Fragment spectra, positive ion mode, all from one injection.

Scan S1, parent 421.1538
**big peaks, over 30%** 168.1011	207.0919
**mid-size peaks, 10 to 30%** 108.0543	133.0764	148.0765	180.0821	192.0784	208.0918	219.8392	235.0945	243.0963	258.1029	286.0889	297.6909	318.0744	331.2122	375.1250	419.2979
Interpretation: Peaks explained: 258.1029 C17H12N3+, 207.0919 C14H11N2+, 180.0821 C13H10N+. [M+H]+ of C22H21ClN6O; best candidate, uncertain: Losartan Carboxaldehyde, CCCCc1nc(Cl)c(C=O)n1Cc1ccc(-c2ccccc2-c2nn[nH]n2)cc1. Elutes at 345 s.

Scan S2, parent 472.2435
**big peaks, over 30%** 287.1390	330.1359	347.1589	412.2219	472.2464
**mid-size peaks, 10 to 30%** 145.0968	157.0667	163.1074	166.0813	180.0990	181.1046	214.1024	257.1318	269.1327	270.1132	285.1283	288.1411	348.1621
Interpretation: Neutral losses: C2H4O2 to 412.2219. Assigned ions: 412.2219 C23H30N3O4+, 347.1589 C18H23N2O5+, 287.1390 C16H19N2O3+. C25H34N3O6+; most likely C25H33N3O6 as [M+H]+. No structure assigned. Elutes at 347 s.

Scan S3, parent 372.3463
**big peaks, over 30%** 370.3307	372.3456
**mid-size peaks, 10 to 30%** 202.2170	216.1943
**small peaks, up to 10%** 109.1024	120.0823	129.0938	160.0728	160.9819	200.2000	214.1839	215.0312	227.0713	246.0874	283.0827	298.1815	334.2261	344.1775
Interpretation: Tentative composition C22H46NO3+. Elutes at 358 s.

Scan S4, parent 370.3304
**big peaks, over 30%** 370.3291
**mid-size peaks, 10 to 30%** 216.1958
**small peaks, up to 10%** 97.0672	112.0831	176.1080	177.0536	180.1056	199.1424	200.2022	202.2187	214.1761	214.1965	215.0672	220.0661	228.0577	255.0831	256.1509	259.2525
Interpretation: Tentative formulas, best first: C22H44NO3+ (31% of fragment height). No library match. Elutes at 360 s.

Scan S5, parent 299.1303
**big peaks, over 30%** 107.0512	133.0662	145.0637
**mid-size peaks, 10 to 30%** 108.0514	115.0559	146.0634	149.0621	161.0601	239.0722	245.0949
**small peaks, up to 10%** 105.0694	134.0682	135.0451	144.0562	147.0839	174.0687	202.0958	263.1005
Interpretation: Tentative composition C15H23O4S+. This scan alone may not settle the call. Elutes at 360 s.

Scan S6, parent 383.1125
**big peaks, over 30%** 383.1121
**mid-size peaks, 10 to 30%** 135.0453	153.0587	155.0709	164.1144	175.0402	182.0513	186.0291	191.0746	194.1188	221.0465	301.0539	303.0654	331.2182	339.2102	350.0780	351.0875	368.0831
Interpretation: Neutral losses: CH4O to 351.0875. Composition C21H19O7+; not identified further. This scan alone may not settle the call. Much of the strong signal is not assigned to this ion. Elutes at 363 s.

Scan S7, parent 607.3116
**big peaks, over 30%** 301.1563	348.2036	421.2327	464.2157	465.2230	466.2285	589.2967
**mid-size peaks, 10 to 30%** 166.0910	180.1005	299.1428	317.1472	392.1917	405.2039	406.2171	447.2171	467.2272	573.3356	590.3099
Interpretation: C33H43N4O7+; most likely C33H42N4O7 as [M+H]+. No structure assigned. This scan alone may not settle the call. Elutes at 368 s.

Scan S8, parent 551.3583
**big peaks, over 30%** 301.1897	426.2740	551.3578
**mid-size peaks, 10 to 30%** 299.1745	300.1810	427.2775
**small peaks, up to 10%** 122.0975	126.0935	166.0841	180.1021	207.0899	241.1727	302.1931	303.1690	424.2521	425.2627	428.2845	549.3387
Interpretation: Tentative composition C32H47N4O4+. Elutes at 371 s.

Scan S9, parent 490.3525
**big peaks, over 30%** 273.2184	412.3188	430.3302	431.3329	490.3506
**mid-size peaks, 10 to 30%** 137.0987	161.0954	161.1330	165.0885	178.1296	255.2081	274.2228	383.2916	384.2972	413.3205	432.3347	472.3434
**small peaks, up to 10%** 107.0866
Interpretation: Neutral losses: H2O to 472.3434. Tentative composition C29H48NO5+. This scan alone may not settle the call. Elutes at 371 s.

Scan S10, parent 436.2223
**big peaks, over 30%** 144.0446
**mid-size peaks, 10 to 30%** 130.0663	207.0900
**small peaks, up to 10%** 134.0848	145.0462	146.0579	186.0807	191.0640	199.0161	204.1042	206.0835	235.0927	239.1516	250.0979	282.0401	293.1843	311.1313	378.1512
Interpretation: Tentative composition C25H30N3O4+. Elutes at 372 s.

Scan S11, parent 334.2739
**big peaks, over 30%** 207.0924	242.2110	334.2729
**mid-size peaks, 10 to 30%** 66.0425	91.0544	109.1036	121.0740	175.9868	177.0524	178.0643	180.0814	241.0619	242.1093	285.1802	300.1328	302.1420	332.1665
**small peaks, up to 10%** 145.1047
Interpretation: Fragment formulas: 242.2110 C14H28NO2+, 91.0544 C7H7+. C21H36NO2+; most likely C21H35NO2 as [M+H]+. No structure assigned. Elutes at 373 s.

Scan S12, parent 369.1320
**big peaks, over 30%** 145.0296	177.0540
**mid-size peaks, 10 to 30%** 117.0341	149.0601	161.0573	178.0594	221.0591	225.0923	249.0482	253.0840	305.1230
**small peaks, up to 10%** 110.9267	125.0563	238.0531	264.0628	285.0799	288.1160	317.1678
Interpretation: C21H21O6+; most likely C21H20O6 as [M+H]+. No structure assigned. Elutes at 375 s.
Chance of each structure for C21H20O6 [M+H]+: curcumin, COc1cc(C=CC(=O)CC(=O)C=Cc2ccc(O)c(OC)c2)ccc1O (0.11); COc1ccc(C=CC(=O)CC(=O)C=Cc2cccc(O)c2OC)cc1O (0.07); COc1cc(C=CC(=O)C=C(O)C=Cc2ccc(O)c(CO)c2)ccc1O (0.04); 1,7-bis(3-hydroxy-2-methoxyphenyl)hepta-1,6-diene-3,5-dione, COc1c(O)cccc1C=CC(=O)CC(=O)C=Cc1cccc(O)c1OC (0.04); COc1ccc(C=CC(=O)CC(=O)C=Cc2cc(O)ccc2OC)cc1O (0.04); not listed (0.70)

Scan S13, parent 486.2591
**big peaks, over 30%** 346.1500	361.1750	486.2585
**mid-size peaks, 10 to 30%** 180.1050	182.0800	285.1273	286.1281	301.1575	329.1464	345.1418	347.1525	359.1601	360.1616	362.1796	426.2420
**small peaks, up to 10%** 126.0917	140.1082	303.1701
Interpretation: Neutral losses: C2H4O2 to 426.2420. C26H36N3O6+; most likely C26H35N3O6 as [M+H]+. No structure assigned. Elutes at 376 s.

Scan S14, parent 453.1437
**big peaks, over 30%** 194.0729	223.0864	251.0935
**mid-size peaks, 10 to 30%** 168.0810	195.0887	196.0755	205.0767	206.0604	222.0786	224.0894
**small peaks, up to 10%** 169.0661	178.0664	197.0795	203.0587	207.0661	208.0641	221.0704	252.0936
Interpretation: [M+H]+ of C22H21ClN6O3; a weak lead is CCCCc1nc(Cl)c(C(=O)O)n1Cc1ccc(-c2ccc(O)cc2-c2nn[nH]n2)cc1 or something close to it. Elutes at 387 s.
Chance of each structure for C22H21ClN6O3 [M+H]+: CCCCc1nc(Cl)c(C(=O)O)n1Cc1ccc(-c2ccccc2-c2nn[nH]n2)c(O)c1 (in silico) (0.09); CCCCc1nc(Cl)c(C(=O)O)n1Cc1ccc(-c2ccc(O)cc2-c2nn[nH]n2)cc1 (0.08); CCCCc1nc(Cl)c(C(=O)O)n1Cc1ccc(-c2cc(O)ccc2-c2nn[nH]n2)cc1 (in silico) (0.04); not listed (0.79)

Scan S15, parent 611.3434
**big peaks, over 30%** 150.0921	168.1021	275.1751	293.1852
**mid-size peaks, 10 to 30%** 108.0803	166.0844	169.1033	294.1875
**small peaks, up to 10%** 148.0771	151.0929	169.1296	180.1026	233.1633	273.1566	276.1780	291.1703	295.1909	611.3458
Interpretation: C33H47N4O7+; most likely C33H46N4O7 as [M+H]+. No structure assigned. Elutes at 387 s.

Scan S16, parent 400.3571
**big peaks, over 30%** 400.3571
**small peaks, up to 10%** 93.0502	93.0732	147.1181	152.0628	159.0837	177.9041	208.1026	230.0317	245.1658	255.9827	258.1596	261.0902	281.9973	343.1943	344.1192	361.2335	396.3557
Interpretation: Tentative composition C27H46NO+. Elutes at 391 s.

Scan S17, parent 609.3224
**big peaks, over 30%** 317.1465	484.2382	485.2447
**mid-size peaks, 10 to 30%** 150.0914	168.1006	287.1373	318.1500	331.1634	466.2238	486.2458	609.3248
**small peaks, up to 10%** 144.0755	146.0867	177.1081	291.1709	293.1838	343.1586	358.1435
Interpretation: Tentative composition C33H45N4O7+. This scan alone may not settle the call. Elutes at 400 s.

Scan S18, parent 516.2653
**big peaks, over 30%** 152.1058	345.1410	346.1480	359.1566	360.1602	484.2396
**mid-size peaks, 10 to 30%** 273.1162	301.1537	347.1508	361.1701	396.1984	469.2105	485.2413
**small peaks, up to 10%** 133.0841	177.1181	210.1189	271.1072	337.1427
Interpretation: Neutral losses: CH4O to 484.2396. No confident formula. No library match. Elutes at 403 s.

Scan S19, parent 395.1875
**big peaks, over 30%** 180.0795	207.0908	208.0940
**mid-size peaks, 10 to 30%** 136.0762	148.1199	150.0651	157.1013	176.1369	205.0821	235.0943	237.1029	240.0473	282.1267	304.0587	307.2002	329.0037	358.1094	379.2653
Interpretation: By mass alone: 157.1013 C12H13+. No confident formula. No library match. Elutes at 416 s.

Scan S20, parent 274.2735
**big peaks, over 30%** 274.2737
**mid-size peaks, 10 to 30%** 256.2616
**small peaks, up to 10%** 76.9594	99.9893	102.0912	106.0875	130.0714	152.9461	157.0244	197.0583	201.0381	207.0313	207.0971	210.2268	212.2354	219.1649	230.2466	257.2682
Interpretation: C16H36NO2+; most likely C16H35NO2 as [M+H]+. No structure assigned. Elutes at 420 s.

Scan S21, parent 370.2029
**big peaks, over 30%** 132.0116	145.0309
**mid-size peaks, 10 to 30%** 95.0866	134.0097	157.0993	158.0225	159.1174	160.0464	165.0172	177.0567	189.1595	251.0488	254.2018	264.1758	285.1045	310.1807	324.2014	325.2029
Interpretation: Tentative composition C19H32NO4S+. This scan alone may not settle the call. Elutes at 430 s.

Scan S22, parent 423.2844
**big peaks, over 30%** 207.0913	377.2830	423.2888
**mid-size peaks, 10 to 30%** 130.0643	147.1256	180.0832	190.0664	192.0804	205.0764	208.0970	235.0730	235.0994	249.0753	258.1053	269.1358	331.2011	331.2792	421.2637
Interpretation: Tentative composition C23H39N2O5+. Elutes at 437 s.

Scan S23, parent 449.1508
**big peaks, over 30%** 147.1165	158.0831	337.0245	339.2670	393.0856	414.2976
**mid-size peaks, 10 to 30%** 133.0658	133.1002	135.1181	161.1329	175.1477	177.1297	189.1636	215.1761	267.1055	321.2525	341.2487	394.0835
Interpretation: By mass alone: 161.1329 C12H17+, 135.1181 C10H15+. No confident formula. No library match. Elutes at 437 s.

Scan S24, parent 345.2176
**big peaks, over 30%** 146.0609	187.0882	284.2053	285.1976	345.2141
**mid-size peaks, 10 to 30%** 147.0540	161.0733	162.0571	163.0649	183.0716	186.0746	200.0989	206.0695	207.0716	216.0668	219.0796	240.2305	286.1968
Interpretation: Neutral losses: C2H4O2 to 285.1976. Tentative composition C20H29N2O3+. This scan alone may not settle the call. Much of the strong signal is not assigned to this ion. Elutes at 438 s.

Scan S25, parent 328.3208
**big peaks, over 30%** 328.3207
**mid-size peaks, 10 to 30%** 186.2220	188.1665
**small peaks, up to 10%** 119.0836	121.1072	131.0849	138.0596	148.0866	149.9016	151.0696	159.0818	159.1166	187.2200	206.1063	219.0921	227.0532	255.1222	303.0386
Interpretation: Tentative composition C20H42NO2+. Elutes at 440 s.

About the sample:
Source: Homo sapiens
Instrument: maXis
Study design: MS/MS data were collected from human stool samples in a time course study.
Material: stool
Method: maXis instrument, MS/MS
Data set: Human Stool Study from Human Stool
